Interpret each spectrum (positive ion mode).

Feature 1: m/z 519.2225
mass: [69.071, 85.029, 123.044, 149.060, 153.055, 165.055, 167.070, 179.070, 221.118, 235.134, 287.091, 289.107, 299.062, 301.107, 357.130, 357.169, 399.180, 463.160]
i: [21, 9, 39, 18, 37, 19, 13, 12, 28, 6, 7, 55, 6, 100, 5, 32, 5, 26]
Tentative composition C27H35O10+. (p = 0.83). Eluted at 4.7 min.
Assigned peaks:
  m/z 69.071 C5H9+
  m/z 85.029 C4H5O2+
  m/z 123.044 C7H7O2+
  m/z 149.060 C9H9O2+
  m/z 153.055 C8H9O3+
  m/z 165.055 C9H9O3+
  m/z 167.070 C9H11O3+
  m/z 179.070 C10H11O3+
  m/z 221.118 C13H17O3+
  m/z 235.134 C14H19O3+
  m/z 287.091 C16H15O5+
  m/z 289.107 C16H17O5+
  m/z 301.107 C17H17O5+
  m/z 357.169 C21H25O5+
  m/z 399.180 C23H27O6+
  m/z 463.160 C23H27O10+ loss of C4H8

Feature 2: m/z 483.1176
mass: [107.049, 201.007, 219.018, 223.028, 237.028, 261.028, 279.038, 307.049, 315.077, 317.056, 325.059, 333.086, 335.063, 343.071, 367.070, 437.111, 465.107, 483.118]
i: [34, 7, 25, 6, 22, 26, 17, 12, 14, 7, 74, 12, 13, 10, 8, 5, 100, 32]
Losses from the precursor: H2O to 465.107. By mass alone: 107.049 C7H7O+. Eluted at 4.8 min.

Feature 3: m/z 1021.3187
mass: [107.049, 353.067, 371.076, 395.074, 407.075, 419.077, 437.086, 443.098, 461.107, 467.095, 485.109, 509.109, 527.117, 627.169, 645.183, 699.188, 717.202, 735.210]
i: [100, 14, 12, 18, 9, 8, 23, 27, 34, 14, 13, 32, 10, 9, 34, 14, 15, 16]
Tentative composition C45H58NaO25+. This ion alone may not settle the call. (p = 0.59). Eluted at 4.8 min.
Assigned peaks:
  m/z 107.049 C7H7O+
  m/z 353.067 C19H13O7+
  m/z 395.074 C19H16NaO8+
  m/z 419.077 C23H15O8+
  m/z 443.098 C22H19O10+
  m/z 467.095 C22H20NaO10+
  m/z 485.109 C24H21O11+
  m/z 509.109 C26H21O11+
  m/z 699.188 C32H36NaO16+

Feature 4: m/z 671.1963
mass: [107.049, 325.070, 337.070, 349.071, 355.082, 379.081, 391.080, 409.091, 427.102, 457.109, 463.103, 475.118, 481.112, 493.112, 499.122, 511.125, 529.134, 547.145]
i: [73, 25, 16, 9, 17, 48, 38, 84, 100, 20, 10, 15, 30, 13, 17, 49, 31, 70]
Tentative composition C33H35O15+. (p = 0.51). Eluted at 4.8 min.
Assigned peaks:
  m/z 107.049 C7H7O+
  m/z 325.070 C18H13O6+
  m/z 337.070 C19H13O6+
  m/z 349.071 C20H13O6+
  m/z 355.082 C19H15O7+
  m/z 379.081 C21H15O7+
  m/z 391.080 C22H15O7+
  m/z 409.091 C22H17O8+
  m/z 427.102 C22H19O9+
  m/z 463.103 C25H19O9+
  m/z 475.118 C30H19O6+
  m/z 481.112 C25H21O10+
  m/z 493.112 C26H21O10+
  m/z 499.122 C25H23O11+
  m/z 511.125 C26H23O11+
  m/z 529.134 C26H25O12+
  m/z 547.145 C26H27O13+

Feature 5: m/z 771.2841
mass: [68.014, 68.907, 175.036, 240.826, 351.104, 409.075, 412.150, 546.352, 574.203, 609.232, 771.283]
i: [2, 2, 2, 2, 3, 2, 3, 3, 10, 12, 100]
Tentative composition C37H48NaO16+. A better scan would help confirm this. (p = 0.84). Eluted at 4.8 min.
Assigned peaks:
  m/z 175.036 C8H8NaO3+
  m/z 351.104 C15H20NaO8+
  m/z 409.075 C16H18NaO11+
  m/z 412.150 C21H25NaO7+•
  m/z 609.232 C31H38NaO11+
  m/z 771.283 C37H48NaO16+ precursor

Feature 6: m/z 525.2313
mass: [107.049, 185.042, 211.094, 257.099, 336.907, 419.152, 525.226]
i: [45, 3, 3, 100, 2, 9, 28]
C24H38NaO11+; most likely C24H38O11 as [M+Na]+. No structure assigned. A better scan would help confirm this. (p = 0.86). Eluted at 4.8 min.
Assigned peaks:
  m/z 107.049 C7H7O+
  m/z 257.099 C10H18NaO6+
  m/z 419.152 C16H28NaO11+
  m/z 525.226 C24H38NaO11+ precursor

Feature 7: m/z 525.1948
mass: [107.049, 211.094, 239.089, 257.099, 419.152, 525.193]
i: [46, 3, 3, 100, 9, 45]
Tentative composition C23H34NaO12+. (p = 0.88). Eluted at 4.9 min.
Assigned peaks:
  m/z 107.049 C7H7O+
  m/z 257.099 C10H18NaO6+
  m/z 419.152 C16H28NaO11+
  m/z 525.193 C23H34NaO12+ precursor

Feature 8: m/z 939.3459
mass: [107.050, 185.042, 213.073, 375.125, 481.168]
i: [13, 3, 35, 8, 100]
Tentative composition C42H60NaO22+. (p = 0.53). Eluted at 4.9 min.
Assigned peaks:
  m/z 107.050 C7H7O+
  m/z 213.073 C8H14NaO5+
  m/z 481.168 C21H30NaO11+

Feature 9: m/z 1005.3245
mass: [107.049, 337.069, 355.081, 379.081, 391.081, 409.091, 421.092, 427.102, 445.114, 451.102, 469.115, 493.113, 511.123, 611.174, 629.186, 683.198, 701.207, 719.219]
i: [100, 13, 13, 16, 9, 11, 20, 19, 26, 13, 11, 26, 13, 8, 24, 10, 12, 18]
Tentative composition C47H57O24+. (p = 0.85). Eluted at 5.0 min.
Assigned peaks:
  m/z 107.049 C7H7O+
  m/z 337.069 C19H13O6+
  m/z 355.081 C19H15O7+
  m/z 379.081 C21H15O7+
  m/z 391.081 C22H15O7+
  m/z 409.091 C22H17O8+
  m/z 421.092 C23H17O8+
  m/z 427.102 C22H19O9+
  m/z 445.114 C22H21O10+
  m/z 451.102 C24H19O9+
  m/z 469.115 C24H21O10+
  m/z 493.113 C26H21O10+
  m/z 511.123 C26H23O11+
  m/z 611.174 C31H31O13+
  m/z 629.186 C31H33O14+
  m/z 683.198 C34H35O15+
  m/z 701.207 C34H37O16+
  m/z 719.219 C34H39O17+

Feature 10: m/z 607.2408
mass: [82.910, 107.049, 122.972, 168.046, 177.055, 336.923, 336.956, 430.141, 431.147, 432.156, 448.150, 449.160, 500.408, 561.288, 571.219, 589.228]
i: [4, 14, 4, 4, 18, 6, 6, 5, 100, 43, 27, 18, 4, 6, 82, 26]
Tentative composition C30H39O13+. A better scan would help confirm this. Some main peaks are unassigned, so the spectrum may be mixed. Eluted at 5.0 min.

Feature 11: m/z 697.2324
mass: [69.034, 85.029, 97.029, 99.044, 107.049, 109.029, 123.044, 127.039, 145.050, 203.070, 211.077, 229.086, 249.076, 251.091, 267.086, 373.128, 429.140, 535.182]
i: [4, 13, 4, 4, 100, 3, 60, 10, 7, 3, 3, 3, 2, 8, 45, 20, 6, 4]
Tentative composition C32H41O17+. (p = 0.61). Eluted at 5.1 min.
Assigned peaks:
  m/z 69.034 C4H5O+
  m/z 85.029 C4H5O2+
  m/z 97.029 C5H5O2+
  m/z 107.049 C7H7O+
  m/z 123.044 C7H7O2+
  m/z 127.039 C6H7O3+
  m/z 145.050 C6H9O4+
  m/z 251.091 C13H15O5+
  m/z 267.086 C13H15O6+
  m/z 373.128 C20H21O7+
  m/z 429.140 C19H25O11+
  m/z 535.182 C26H31O12+

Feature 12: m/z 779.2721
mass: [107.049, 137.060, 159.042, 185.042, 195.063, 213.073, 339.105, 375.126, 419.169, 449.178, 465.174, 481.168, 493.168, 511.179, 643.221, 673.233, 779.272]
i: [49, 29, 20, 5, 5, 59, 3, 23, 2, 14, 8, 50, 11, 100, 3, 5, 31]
Tentative composition C35H48NaO18+. This ion alone may not settle the call. (p = 0.79). Eluted at 5.1 min.
Assigned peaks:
  m/z 107.049 C7H7O+
  m/z 137.060 C8H9O2+
  m/z 159.042 C8H8NaO2+
  m/z 185.042 C6H10NaO5+
  m/z 195.063 C8H12NaO4+
  m/z 213.073 C8H14NaO5+
  m/z 375.126 C14H24NaO10+
  m/z 449.178 C21H30NaO9+
  m/z 481.168 C21H30NaO11+
  m/z 493.168 C22H30NaO11+
  m/z 511.179 C22H32NaO12+
  m/z 779.272 C35H48NaO18+ precursor

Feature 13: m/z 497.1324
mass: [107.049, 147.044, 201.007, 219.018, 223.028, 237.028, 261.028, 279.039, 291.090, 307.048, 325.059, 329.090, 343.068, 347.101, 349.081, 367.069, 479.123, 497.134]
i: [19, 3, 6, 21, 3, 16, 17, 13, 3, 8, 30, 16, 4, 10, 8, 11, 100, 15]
Losses from the precursor: H2O to 479.123. By mass alone: 107.049 C7H7O+. Tentative formulas, best first: C26H22N2NaO7+ (score 0.11, explains 98%). Eluted at 5.1 min.

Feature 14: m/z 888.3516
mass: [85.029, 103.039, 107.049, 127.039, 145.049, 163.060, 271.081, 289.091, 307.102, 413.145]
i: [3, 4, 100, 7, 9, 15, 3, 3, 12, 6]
By mass alone: 127.039 C6H7O3+, 107.049 C7H7O+. Eluted at 5.3 min.

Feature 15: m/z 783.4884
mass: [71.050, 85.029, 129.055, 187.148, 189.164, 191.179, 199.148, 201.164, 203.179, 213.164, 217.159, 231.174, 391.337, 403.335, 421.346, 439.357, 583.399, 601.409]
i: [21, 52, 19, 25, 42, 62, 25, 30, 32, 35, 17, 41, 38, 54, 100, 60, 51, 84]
C42H71O13+; most likely C42H70O13 as [M+H]+. No structure assigned. (p = 0.76). Eluted at 5.3 min.
Assigned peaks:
  m/z 71.050 C4H7O+
  m/z 85.029 C4H5O2+
  m/z 129.055 C6H9O3+
  m/z 187.148 C14H19+
  m/z 189.164 C14H21+
  m/z 191.179 C14H23+
  m/z 199.148 C15H19+
  m/z 201.164 C15H21+
  m/z 203.179 C15H23+
  m/z 213.164 C16H21+
  m/z 217.159 C15H21O+
  m/z 231.174 C16H23O+
  m/z 391.337 C29H43+
  m/z 403.335 C30H43+
  m/z 421.346 C30H45O+
  m/z 439.357 C30H47O2+
  m/z 601.409 C36H57O7+

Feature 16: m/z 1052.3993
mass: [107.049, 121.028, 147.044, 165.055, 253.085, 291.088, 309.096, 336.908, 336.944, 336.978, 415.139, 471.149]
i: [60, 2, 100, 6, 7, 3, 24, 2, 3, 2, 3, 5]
[M+NH4]+ of C49H62O24; a weak lead is CC(C)CC(CC(=O)OCc1ccc(OC2OC(CO)C(O)C(O)C2O)cc1)(OC1OC(CO)C(O)C(O)C1OC(=O)C=Cc1ccc(O)cc1)C(=O)OCc1ccc(OC2OC(CO)C(O)C(O)C2O)cc1 or something close to it. Class: Organooxygen compounds. (p = 0.52). Eluted at 5.3 min.
Possible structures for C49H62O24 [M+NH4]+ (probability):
  CC(C)CC(CC(=O)OCc1ccc(OC2OC(CO)C(O)C(O)C2O)cc1)(OC1OC(CO)C(O)C(O)C1OC(=O)C=Cc1ccc(O)cc1)C(=O)OCc1ccc(OC2OC(CO)C(O)C(O)C2O)cc1 0.42
  not listed 0.58
Assigned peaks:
  m/z 107.049 C7H7O+
  m/z 147.044 C9H7O2+
  m/z 165.055 C9H9O3+
  m/z 309.096 C15H17O7+
  m/z 471.149 C21H27O12+

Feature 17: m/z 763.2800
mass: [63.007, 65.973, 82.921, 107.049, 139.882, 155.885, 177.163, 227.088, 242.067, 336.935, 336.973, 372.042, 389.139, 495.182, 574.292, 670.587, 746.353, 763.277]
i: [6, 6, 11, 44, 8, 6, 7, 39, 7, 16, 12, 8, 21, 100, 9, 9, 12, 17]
Tentative composition C35H48NaO17+. A better scan would help confirm this. (p = 0.69). Eluted at 5.4 min.
Assigned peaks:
  m/z 63.007 CH3O3+
  m/z 107.049 C7H7O+
  m/z 177.163 C13H21+
  m/z 227.088 C9H16NaO5+
  m/z 389.139 C24H21O5+
  m/z 495.182 C22H32NaO11+
  m/z 763.277 C35H48NaO17+ precursor

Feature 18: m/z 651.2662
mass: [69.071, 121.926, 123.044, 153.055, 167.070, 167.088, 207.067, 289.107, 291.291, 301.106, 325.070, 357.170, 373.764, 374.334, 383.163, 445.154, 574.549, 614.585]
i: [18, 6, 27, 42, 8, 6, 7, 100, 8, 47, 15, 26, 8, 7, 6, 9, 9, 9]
By mass alone: 123.044 C7H7O2+, 69.071 C5H9+. Eluted at 5.4 min.

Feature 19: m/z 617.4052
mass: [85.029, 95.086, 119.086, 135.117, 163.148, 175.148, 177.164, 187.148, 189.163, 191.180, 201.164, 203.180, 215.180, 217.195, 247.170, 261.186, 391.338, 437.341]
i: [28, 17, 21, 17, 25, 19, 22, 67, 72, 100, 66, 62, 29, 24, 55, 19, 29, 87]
[M+H-H2O]+ of C36H58O9; probably Hederoside B, CC1(C)CCC2(C(=O)O)CCC3(C)C(=CCC4C5(C)CCC(OC6OC(CO)C(O)C(O)C6O)C(C)(CO)C5CCC43C)C2C1 or a near isomer. Class: Prenol lipids. (p = 0.81). Eluted at 5.4 min.
Possible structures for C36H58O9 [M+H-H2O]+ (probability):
  hederagenin 28-O-glucopyranosyl ester, CC1(C)CCC2(C(=O)OC3OC(CO)C(O)C(O)C3O)CCC3(C)C(=CCC4C5(C)CCC(O)C(C)(CO)C5CCC43C)C2C1 0.07
  Hederoside B, CC1(C)CCC2(C(=O)O)CCC3(C)C(=CCC4C5(C)CCC(OC6OC(CO)C(O)C(O)C6O)C(C)(CO)C5CCC43C)C2C1 0.06
  not listed 0.87
Assigned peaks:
  m/z 85.029 C4H5O2+
  m/z 95.086 C7H11+
  m/z 119.086 C9H11+
  m/z 135.117 C10H15+
  m/z 163.148 C12H19+
  m/z 175.148 C13H19+
  m/z 177.164 C13H21+
  m/z 187.148 C14H19+
  m/z 189.163 C14H21+
  m/z 191.180 C14H23+
  m/z 201.164 C15H21+
  m/z 203.180 C15H23+
  m/z 215.180 C16H23+
  m/z 217.195 C16H25+
  m/z 247.170 C16H23O2+
  m/z 261.186 C17H25O2+
  m/z 391.338 C29H43+
  m/z 437.341 C30H45O2+

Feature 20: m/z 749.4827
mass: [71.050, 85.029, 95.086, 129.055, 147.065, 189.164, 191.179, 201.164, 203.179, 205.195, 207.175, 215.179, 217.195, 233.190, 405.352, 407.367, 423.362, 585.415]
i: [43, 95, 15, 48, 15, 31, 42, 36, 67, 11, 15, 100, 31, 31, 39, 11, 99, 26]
C42H69O11+; most likely C42H68O11 as [M+H]+. No structure assigned. (p = 0.82). Eluted at 5.4 min.
Assigned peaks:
  m/z 71.050 C4H7O+
  m/z 85.029 C4H5O2+
  m/z 95.086 C7H11+
  m/z 129.055 C6H9O3+
  m/z 147.065 C6H11O4+
  m/z 189.164 C14H21+
  m/z 191.179 C14H23+
  m/z 201.164 C15H21+
  m/z 203.179 C15H23+
  m/z 205.195 C15H25+
  m/z 207.175 C14H23O+
  m/z 215.179 C16H23+
  m/z 217.195 C16H25+
  m/z 233.190 C16H25O+
  m/z 405.352 C30H45+
  m/z 407.367 C30H47+
  m/z 423.362 C30H47O+
  m/z 585.415 C36H57O6+

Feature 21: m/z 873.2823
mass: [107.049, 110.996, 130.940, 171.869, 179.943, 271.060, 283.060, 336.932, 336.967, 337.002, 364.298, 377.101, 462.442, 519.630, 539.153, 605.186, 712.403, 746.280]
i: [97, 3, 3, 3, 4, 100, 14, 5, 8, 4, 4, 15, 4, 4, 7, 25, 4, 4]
Tentative composition C40H50NaO20+. This ion alone may not settle the call. (p = 0.63). Eluted at 5.5 min.
Assigned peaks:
  m/z 107.049 C7H7O+
  m/z 271.060 C15H11O5+
  m/z 283.060 C16H11O5+
  m/z 337.002 C8H10NaO13+

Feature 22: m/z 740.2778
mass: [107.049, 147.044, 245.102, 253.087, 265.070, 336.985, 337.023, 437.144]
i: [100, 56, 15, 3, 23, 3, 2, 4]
Tentative formulas, best first: C34H46NO17+ (score 0.51, explains 87%). Top candidate: [M+NH4]+ of C34H42O17. If C34H46NO17+: fragment formulas: 437.144 C21H25O10+, 265.070 C13H13O6+, 245.102 C11H17O6+, 147.044 C9H7O2+, 107.049 C7H7O+. Eluted at 5.6 min.

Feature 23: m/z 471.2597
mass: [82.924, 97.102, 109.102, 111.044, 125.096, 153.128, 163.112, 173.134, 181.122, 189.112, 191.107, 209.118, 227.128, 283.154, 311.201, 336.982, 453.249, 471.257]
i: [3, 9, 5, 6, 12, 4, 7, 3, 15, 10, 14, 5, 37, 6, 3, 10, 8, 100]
Losses from the precursor: H2O to 453.249. Tentative formulas, best first: C24H39O9+ (score 0.75, explains 82%); C25H35N4O5+ (score 0.23, explains 82%). If C24H39O9+: assigned ions: 453.249 C24H37O8+, 311.201 C21H27O2+, 283.154 C15H23O5+, 227.128 C12H19O4+, 209.118 C12H17O3+, 191.107 C12H15O2+, 189.112 C9H17O4+, 181.122 C11H17O2+, 163.112 C11H15O+, 153.128 C10H17O+, 125.096 C8H13O+, 111.044 C6H7O2+, 109.102 C8H13+, 97.102 C7H13+. Eluted at 5.7 min.

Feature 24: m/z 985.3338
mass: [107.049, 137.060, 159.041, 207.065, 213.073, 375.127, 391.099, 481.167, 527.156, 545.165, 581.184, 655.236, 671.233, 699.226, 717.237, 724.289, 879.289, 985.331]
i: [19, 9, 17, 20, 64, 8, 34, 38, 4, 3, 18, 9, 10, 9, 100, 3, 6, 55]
Tentative composition C48H57O22+. This ion alone may not settle the call. (p = 0.69). Eluted at 5.8 min.
Assigned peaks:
  m/z 107.049 C7H7O+
  m/z 137.060 C8H9O2+
  m/z 207.065 C11H11O4+
  m/z 375.127 C16H23O10+
  m/z 391.099 C26H15O4+
  m/z 481.167 C30H25O6+
  m/z 581.184 C34H29O9+
  m/z 655.236 C34H39O13+
  m/z 671.233 C34H39O14+
  m/z 699.226 C35H39O15+
  m/z 717.237 C35H41O16+
  m/z 879.289 C41H51O21+
  m/z 985.331 C48H57O22+ precursor

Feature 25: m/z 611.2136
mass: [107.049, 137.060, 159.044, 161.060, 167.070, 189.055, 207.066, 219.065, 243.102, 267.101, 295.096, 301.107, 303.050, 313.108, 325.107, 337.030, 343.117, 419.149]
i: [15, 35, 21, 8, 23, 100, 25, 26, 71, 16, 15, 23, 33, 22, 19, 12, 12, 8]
Tentative composition C32H35O12+. (p = 0.64). Eluted at 5.8 min.
Assigned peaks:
  m/z 107.049 C7H7O+
  m/z 137.060 C8H9O2+
  m/z 159.044 C10H7O2+
  m/z 161.060 C10H9O2+
  m/z 167.070 C9H11O3+
  m/z 189.055 C11H9O3+
  m/z 207.066 C11H11O4+
  m/z 219.065 C12H11O4+
  m/z 243.102 C15H15O3+
  m/z 267.101 C17H15O3+
  m/z 295.096 C18H15O4+
  m/z 301.107 C17H17O5+
  m/z 303.050 C15H11O7+
  m/z 313.108 C18H17O5+
  m/z 325.107 C19H17O5+
  m/z 343.117 C19H19O6+
  m/z 419.149 C25H23O6+

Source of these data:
Source: Kummerowia striata
Instrument: Orbitrap Fusion
Setting: botanical garden, adult live plants
Data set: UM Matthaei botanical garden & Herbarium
